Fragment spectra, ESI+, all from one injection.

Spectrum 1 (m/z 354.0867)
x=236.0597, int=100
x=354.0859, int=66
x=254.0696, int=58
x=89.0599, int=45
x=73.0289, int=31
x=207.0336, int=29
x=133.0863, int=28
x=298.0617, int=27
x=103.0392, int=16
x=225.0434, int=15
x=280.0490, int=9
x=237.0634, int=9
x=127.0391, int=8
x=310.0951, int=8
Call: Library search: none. No formula scored well. Neutral losses: C5H7NO3 to 225.0434. Small ions: 133.0863 C6H13O3+, 103.0392 C4H7O3+, 89.0599 C4H9O2+, 73.0289 C3H5O2+. Observed at 80 s.

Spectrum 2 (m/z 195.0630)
x=195.0630, int=100, ann=precursor
x=89.0599, int=42, ann=C4H9O2+
x=135.0441, int=17, ann=C8H7O2+ (H5NaO2 lost)
x=107.0856, int=16
x=149.0963, int=14
x=177.0913, int=14
x=149.0123, int=11
x=133.0861, int=9
x=131.0857, int=9
x=135.0805, int=8
x=73.0288, int=8, ann=C3H5O2+
x=93.0701, int=8, ann=C7H9+
x=58.0657, int=6
x=177.0075, int=5
Call: Best ion formula, uncertain: C8H12NaO4+. This scan alone may not settle the call. Estimated probability 0.77. Observed at 84 s.

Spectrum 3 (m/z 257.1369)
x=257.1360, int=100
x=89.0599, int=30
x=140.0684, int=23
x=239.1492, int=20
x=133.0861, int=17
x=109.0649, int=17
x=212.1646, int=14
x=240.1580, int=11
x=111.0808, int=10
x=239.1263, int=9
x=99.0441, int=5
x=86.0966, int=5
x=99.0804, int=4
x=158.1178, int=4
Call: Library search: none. No formula scored well. Neutral losses: H2O to 239.1263. Small ions: 111.0808 C7H11O+, 89.0599 C4H9O2+, 86.0966 C5H12N+. Observed at 77 s.

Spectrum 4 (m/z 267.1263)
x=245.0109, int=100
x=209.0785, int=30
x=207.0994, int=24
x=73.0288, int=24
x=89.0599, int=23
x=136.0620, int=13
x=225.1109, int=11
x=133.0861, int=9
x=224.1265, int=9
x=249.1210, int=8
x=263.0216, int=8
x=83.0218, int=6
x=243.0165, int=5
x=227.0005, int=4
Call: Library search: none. No formula scored well. Small ions: 89.0599 C4H9O2+, 73.0288 C3H5O2+. Observed at 85 s.

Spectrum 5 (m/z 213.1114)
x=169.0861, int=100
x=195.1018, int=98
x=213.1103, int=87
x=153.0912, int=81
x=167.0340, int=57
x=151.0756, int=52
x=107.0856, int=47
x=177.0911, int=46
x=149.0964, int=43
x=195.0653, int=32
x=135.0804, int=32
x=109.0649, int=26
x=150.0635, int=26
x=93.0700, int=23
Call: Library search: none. Candidate ion formulas, none certain: C11H17O4+ (score 0.86, explains 82%). If C11H17O4+: fragment formulas: 195.1018 C11H15O3+, 177.0911 C11H13O2+, 169.0861 C9H13O3+, 153.0912 C9H13O2+, 151.0756 C9H11O2+, 149.0964 C10H13O+, 135.0804 C9H11O+, 109.0649 C7H9O+, 107.0856 C8H11+, 93.0700 C7H9+. Neutral losses: H2O to 195.1018, 2 H2O to 177.0911, C2H4O2 to 153.0912, CH2O2 + H2O to 149.0964. Observed at 87 s.

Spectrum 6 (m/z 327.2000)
x=89.0599, int=100, ann=C4H9O2+
x=133.0860, int=52, ann=C6H13O3+
x=283.1751, int=18, ann=C12H27O7+ (C2H4O lost)
x=87.0442, int=16, ann=C4H7O2+
x=177.1122, int=12, ann=C8H17O4+
x=73.0288, int=10, ann=C3H5O2+
Call: [M+H]+ of C14H30O8; best candidate, uncertain: heptaethylene glycol, OCCOCCOCCOCCOCCOCCOCCO. Class: Organooxygen compounds. Estimated probability 0.58. Observed at 84 s.
Ranked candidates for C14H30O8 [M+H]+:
  heptaethylene glycol, OCCOCCOCCOCCOCCOCCOCCO, p=0.58
  not listed, p=0.42

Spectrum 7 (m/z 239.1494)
x=89.0599, int=100, ann=C4H9O2+
x=133.0861, int=44, ann=C6H13O3+
x=195.1229, int=39, ann=C8H19O5+ (C2H4O lost)
x=73.0288, int=38, ann=C3H5O2+
x=105.0337, int=34, ann=C7H5O+
x=163.0755, int=29
x=59.0497, int=17, ann=C3H7O+
x=126.0553, int=13
x=108.0446, int=12
x=177.1126, int=7, ann=C8H17O4+ (C2H6O2 lost)
x=239.1494, int=6, ann=precursor
x=223.1179, int=6, ann=C9H19O6+ (CH4 lost)
x=149.0596, int=5
x=107.0704, int=5, ann=C4H11O3+
Call: Likely pentaethylene glycol, OCCOCCOCCOCCOCCO (C10H22O6, [M+H]+). Class: Organooxygen compounds. Estimated probability 0.84. Observed at 81 s.
Ranked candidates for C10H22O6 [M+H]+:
  pentaethylene glycol, OCCOCCOCCOCCOCCO, p=0.84
  not listed, p=0.16

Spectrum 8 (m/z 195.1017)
x=89.0599, int=100
x=135.0442, int=46, ann=C8H7O2+ (C3H8O lost)
x=133.0861, int=24
x=195.1014, int=21, ann=precursor
x=73.0288, int=19, ann=C3H5O2+
x=149.0125, int=16
x=93.0700, int=16, ann=C7H9+
x=58.0657, int=15
x=149.0962, int=14, ann=C10H13O+ (CH2O2 lost)
x=107.0858, int=12, ann=C8H11+ (C3H4O3 lost)
x=113.9638, int=11
x=135.0806, int=11, ann=C9H11O+ (C2H4O2 lost)
x=177.0914, int=10, ann=C11H13O2+ (H2O lost)
x=99.0807, int=9, ann=C6H11O+ (C5H4O2 lost)
Call: Ion C11H15O3+, likely [M+H]+ of C11H14O3; structure open. Estimated probability 0.87. Observed at 87 s.

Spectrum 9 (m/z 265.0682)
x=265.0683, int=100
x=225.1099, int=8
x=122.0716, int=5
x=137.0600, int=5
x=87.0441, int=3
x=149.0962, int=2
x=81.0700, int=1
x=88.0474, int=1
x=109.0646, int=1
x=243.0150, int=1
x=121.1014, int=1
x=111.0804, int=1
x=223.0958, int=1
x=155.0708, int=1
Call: Best ion formula, uncertain: C11H14NaO6+. This scan alone may not settle the call. Observed at 82 s.

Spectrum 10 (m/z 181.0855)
x=93.0700, int=100, ann=C7H9+ (C3H4O3 lost)
x=181.0855, int=97, ann=precursor
x=123.0442, int=90, ann=C7H7O2+ (C3H6O lost)
x=135.0805, int=77, ann=C9H11O+ (CH2O2 lost)
x=121.0649, int=72, ann=C8H9O+ (C2H4O2 lost)
x=95.0492, int=60, ann=C6H7O+ (C4H6O2 lost)
x=163.0755, int=60, ann=C10H11O2+ (H2O lost)
x=99.0442, int=46, ann=C5H7O2+ (C5H6O lost)
x=168.0363, int=40
x=137.0177, int=39
x=136.0755, int=37
x=111.9684, int=33
x=83.0494, int=30, ann=C5H7O+ (C5H6O2 lost)
x=107.0856, int=25, ann=C8H11+ (C2H2O3 lost)
Call: Composition C10H13O3+; not identified further. This scan alone may not settle the call. Estimated probability 0.93. Observed at 82 s.

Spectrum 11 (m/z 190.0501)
x=162.0552, int=100, ann=C9H8NO2+ (CO lost)
x=190.0500, int=97, ann=precursor
x=163.0587, int=11
x=173.0811, int=4
x=137.0598, int=3
Call: Likely Kynurenic acid, O=C(O)c1cc(=O)c2ccccc2[nH]1 (C10H7NO3, [M+H]+). Estimated probability 0.78. Observed at 87 s.
Ranked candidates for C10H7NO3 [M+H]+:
  Kynurenic acid, O=C(O)c1cc(=O)c2ccccc2[nH]1, p=0.78
  not listed, p=0.22

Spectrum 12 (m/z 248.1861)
x=167.1069, int=100, ann=C10H15O2+ (C2H11NO2 lost)
x=85.0650, int=61, ann=C5H9O+
x=185.1174, int=31, ann=C10H17O3+ (C2H9NO lost)
x=121.1012, int=26, ann=C9H13+
x=124.0871, int=25
x=107.0856, int=18, ann=C8H11+
x=149.0965, int=17, ann=C10H13O+ (C2H13NO3 lost)
x=195.1017, int=16
x=109.0650, int=15, ann=C7H9O+
x=168.1096, int=14
x=155.0708, int=12
x=137.0600, int=11
x=95.0492, int=10, ann=C6H7O+
x=125.0970, int=10, ann=C8H13O+
Call: Ion C12H26NO4+, likely [M+NH4]+ of C12H22O4; structure open. Estimated probability 0.82. Observed at 81 s.

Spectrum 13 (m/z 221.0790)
x=221.0787, int=100, ann=precursor
x=119.0492, int=29, ann=C8H7O+
x=178.1228, int=26
x=167.1069, int=24
x=143.0706, int=23, ann=C7H11O3+ (C3H3NaO lost)
x=58.0657, int=22
x=87.0442, int=13, ann=C4H7O2+
x=163.0390, int=13
x=163.0758, int=13, ann=C10H11O2+ (H3NaO2 lost)
x=185.1174, int=11
x=85.0649, int=10, ann=C5H9O+
x=97.0649, int=10, ann=C6H9O+
x=200.0522, int=10
x=137.0597, int=9, ann=C8H9O2+ (C2H5NaO2 lost)
Call: Ion C10H14NaO4+, likely [M+Na]+ of C10H14O4; structure open. Estimated probability 0.72. Observed at 85 s.
Ranked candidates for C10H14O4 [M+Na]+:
  Guaifenesin, COc1ccccc1OCC(O)CO, p=0.17
  not listed, p=0.83

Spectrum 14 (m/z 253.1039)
x=87.0443, int=100, ann=C4H7O2+
x=253.1047, int=95, ann=precursor
x=104.1071, int=32
x=151.0966, int=25, ann=C6H15O4+
x=110.0714, int=22
x=156.0776, int=21
x=209.1385, int=16
x=131.0705, int=14, ann=C6H11O3+
x=89.0597, int=13, ann=C4H9O2+
x=193.0835, int=13, ann=C9H14NaO3+ (C2H4O2 lost)
x=219.1230, int=12
x=95.0492, int=11, ann=C6H7O+
x=213.0435, int=11
x=229.0392, int=10
Call: Ion C11H18NaO5+, likely [M+Na]+ of C11H18O5; structure open. This scan alone may not settle the call. Estimated probability 0.90. Observed at 86 s.

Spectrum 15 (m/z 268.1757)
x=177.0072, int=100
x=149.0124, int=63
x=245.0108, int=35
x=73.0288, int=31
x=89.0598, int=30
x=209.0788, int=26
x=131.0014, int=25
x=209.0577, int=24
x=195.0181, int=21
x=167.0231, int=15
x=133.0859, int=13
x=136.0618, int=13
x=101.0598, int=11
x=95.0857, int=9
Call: Best ion formula, uncertain: C11H26NO6+. This scan alone may not settle the call. Observed at 81 s.

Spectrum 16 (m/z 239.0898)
x=89.0599, int=100, ann=C4H9O2+
x=239.0890, int=48, ann=precursor
x=133.0860, int=44, ann=C6H13O3+
x=105.0336, int=38, ann=C7H5O+
x=163.0755, int=33, ann=C10H11O2+ (H5NaO3 lost)
x=195.1230, int=31
x=73.0288, int=22, ann=C3H5O2+
x=59.0497, int=19, ann=C3H7O+
x=126.0550, int=13
x=108.0445, int=10
x=149.0599, int=9, ann=C9H9O2+ (CH7NaO3 lost)
x=221.0809, int=9
x=179.0704, int=8, ann=C10H11O3+ (H5NaO2 lost)
x=193.0858, int=6
Call: Best ion formula, uncertain: C10H16NaO5+. This spectrum alone may not be enough to confirm it. Estimated probability 0.58. Observed at 83 s.

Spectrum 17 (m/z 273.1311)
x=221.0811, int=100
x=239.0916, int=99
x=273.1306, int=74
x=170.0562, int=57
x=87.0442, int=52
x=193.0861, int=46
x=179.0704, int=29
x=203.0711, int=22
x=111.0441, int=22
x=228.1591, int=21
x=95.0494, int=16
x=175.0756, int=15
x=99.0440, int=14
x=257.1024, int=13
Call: Best ion formula, uncertain: C11H22NaO6+. Another ion of the same compound would help confirm this. Observed at 84 s.

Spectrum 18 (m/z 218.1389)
x=149.0124, int=100
x=87.0442, int=99, ann=C4H7O2+
x=177.0072, int=77
x=137.0599, int=60, ann=C8H9O2+ (C2H11NO2 lost)
x=183.1019, int=41, ann=C10H15O3+ (H2O + NH3 lost)
x=125.0598, int=37, ann=C7H9O2+ (C3H11NO2 lost)
x=131.0017, int=34
x=167.0232, int=29
x=165.0912, int=25, ann=C10H13O2+ (2 H2O + NH3 lost)
x=123.0807, int=23, ann=C8H11O+ (C2H9NO3 lost)
x=95.0494, int=21, ann=C6H7O+
x=201.0760, int=20
x=95.0857, int=20, ann=C7H11+
x=155.0706, int=20, ann=C8H11O3+ (C2H9NO lost)
Call: Ion C10H20NO4+, likely [M+NH4]+ of C10H16O4; structure open. Estimated probability 0.80. Observed at 82 s.

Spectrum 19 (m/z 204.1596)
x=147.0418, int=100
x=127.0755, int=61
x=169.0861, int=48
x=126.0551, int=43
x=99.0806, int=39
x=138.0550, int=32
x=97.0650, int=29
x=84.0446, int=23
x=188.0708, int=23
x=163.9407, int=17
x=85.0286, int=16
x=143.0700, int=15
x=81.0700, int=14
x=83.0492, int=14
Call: Best ion formula, uncertain: C10H22NO3+. Some main peaks are unassigned, so the spectrum may be mixed. Observed at 86 s.

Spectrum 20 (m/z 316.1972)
x=149.0600, int=100, ann=C9H9O2+
x=87.0443, int=98, ann=C4H7O2+
x=175.0968, int=22
x=105.0337, int=18, ann=C7H5O+
x=150.0633, int=14
x=263.1490, int=6, ann=C12H23O6+ (2 H2O + NH3 lost)
x=131.0703, int=5, ann=C6H11O3+
x=89.0599, int=4, ann=C4H9O2+
x=88.0476, int=4
x=157.0862, int=3
Call: Best ion formula, uncertain: C12H30NO8+. Another ion of the same compound would help confirm this. Estimated probability 0.59. Observed at 81 s.

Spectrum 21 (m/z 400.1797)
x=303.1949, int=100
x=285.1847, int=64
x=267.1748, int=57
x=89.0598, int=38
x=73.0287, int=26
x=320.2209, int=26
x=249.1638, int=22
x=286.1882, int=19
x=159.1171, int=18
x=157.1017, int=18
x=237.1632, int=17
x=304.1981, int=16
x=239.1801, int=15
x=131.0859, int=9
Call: Best ion formula, uncertain: C15H30NO11+. This scan alone may not settle the call. Some main peaks are unassigned, so the spectrum may be mixed. Observed at 87 s.

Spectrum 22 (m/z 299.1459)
x=87.0443, int=100, ann=C4H7O2+
x=89.0599, int=56, ann=C4H9O2+
x=155.0705, int=46, ann=C8H11O3+
x=299.1421, int=41
x=136.0760, int=32
x=133.0861, int=26, ann=C6H13O3+
x=283.1751, int=22
x=137.0600, int=19, ann=C8H9O2+
x=175.0965, int=13, ann=C8H15O4+
x=178.0865, int=12
x=174.0764, int=11
x=280.1184, int=11
x=103.0393, int=10, ann=C4H7O3+
x=131.0708, int=9, ann=C6H11O3+
Call: Ion C13H24NaO6+, likely [M+Na]+ of C13H24O6; structure open. This scan alone may not settle the call. Estimated probability 0.79. Observed at 87 s.

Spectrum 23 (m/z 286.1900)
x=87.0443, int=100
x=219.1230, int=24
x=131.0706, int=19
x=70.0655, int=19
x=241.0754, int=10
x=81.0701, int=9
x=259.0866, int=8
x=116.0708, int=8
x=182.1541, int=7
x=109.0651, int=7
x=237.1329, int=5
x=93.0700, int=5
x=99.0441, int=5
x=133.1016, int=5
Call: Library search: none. No formula scored well. Small ions: 109.0651 C7H9O+, 93.0700 C7H9+, 81.0701 C6H9+, 70.0655 C4H8N+. Observed at 88 s.

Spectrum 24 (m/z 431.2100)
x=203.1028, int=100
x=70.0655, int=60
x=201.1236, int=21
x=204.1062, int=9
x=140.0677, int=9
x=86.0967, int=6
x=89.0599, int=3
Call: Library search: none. No formula scored well. Small ions: 86.0967 C5H12N+, 70.0655 C4H8N+. Observed at 83 s.

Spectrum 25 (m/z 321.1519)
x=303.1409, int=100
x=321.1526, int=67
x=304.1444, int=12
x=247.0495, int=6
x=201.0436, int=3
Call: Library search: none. Candidate ion formulas, none certain: C18H25O3S+ (score 0.35, explains 56%). Neutral losses: H2O to 303.1409. Observed at 82 s.

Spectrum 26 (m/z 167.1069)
x=84.9599, int=100
x=109.0649, int=32, ann=C7H9O+ (C3H6O lost)
x=107.0856, int=24, ann=C8H11+ (C2H4O2 lost)
x=102.9704, int=20
x=85.0650, int=19, ann=C5H9O+ (C5H6O lost)
x=167.1068, int=18, ann=precursor
x=105.0336, int=17, ann=C7H5O+ (C3H10O lost)
x=125.0963, int=12, ann=C8H13O+ (C2H2O lost)
x=121.1013, int=12, ann=C9H13+ (CH2O2 lost)
x=149.0963, int=11, ann=C10H13O+ (H2O lost)
x=81.0701, int=10, ann=C6H9+ (C4H6O2 lost)
x=123.0805, int=9, ann=C8H11O+ (C2H4O lost)
x=131.0856, int=9, ann=C10H11+ (2 H2O lost)
x=79.0545, int=8, ann=C6H7+ (C4H8O2 lost)
Call: Ion C10H15O2+, likely [M+H]+ of C10H14O2; structure open. Estimated probability 0.83. Observed at 80 s.

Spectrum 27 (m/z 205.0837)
x=205.0839, int=100, ann=precursor
x=147.0419, int=91, ann=C7H8NaO2+ (C3H6O lost)
x=123.0806, int=11, ann=C8H11O+ (C2H3NaO2 lost)
x=127.0756, int=11, ann=C7H11O2+ (C3H3NaO lost)
x=126.0551, int=10
x=99.0806, int=9, ann=C6H11O+
x=93.0701, int=9, ann=C7H9+
x=138.0553, int=8
x=169.0860, int=8, ann=C9H13O3+ (CHNa lost)
x=148.0453, int=8
x=188.0709, int=6
x=171.1020, int=6
x=135.0806, int=5, ann=C9H11O+ (CH3NaO2 lost)
x=84.0445, int=4
Call: Best ion formula, uncertain: C10H14NaO3+. Estimated probability 0.65. Observed at 85 s.
Ranked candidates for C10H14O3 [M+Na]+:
  2,2,6-trimethyl-7,7a-dihydro-3aH-1,3-benzodioxol-4-one, CC1=CC(=O)C2OC(C)(C)OC2C1, p=0.05
  2,2-dimethyl-4,4a,8,8a-tetrahydro-1,3-benzodioxin-5-one, CC1(C)OCC2C(=O)C=CCC2O1, p=0.04
  2,2,3a-trimethyl-4,7a-dihydro-1,3-benzodioxol-5-one, CC1(C)OC2C=CC(=O)CC2(C)O1, p=0.03
  not listed, p=0.88

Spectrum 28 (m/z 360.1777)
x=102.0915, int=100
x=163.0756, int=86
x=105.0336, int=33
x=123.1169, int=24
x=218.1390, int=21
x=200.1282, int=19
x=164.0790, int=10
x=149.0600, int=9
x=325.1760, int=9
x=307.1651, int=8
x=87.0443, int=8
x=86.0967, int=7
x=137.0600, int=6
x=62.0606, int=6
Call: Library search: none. Candidate ion formulas, none certain: C15H26N3O7+ (score 0.19, explains 92%). Small ions: 123.1169 C9H15+, 87.0443 C4H7O2+, 86.0967 C5H12N+, 62.0606 C2H8NO+. Observed at 88 s.

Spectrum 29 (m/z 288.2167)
x=189.1278, int=100, ann=C13H17O+ (C2H13NO3 lost)
x=246.0740, int=47
x=127.0391, int=42, ann=C6H7O3+
x=147.1173, int=37, ann=C11H15+
x=90.9768, int=33
x=271.1194, int=32
x=207.1382, int=16, ann=C13H19O2+ (C2H11NO2 lost)
x=230.0816, int=16
x=99.0441, int=16, ann=C5H7O2+
x=84.0810, int=16, ann=C5H10N+
x=72.0813, int=15, ann=C4H10N+
x=85.0288, int=15, ann=C4H5O2+
x=109.0646, int=15, ann=C7H9O+
x=69.0703, int=14, ann=C5H9+
Call: Best ion formula, uncertain: C15H30NO4+. Estimated probability 0.61. Observed at 79 s.

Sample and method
Source: Homo sapiens
Instrument: Q Exactive
Study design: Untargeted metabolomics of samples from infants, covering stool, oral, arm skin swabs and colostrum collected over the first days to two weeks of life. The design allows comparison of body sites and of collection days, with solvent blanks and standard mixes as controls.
Sample: extract: ethanol-water (9:1); method: C18 reverse phase, positive ESI, Q Exactive; material: feces; time: day 4
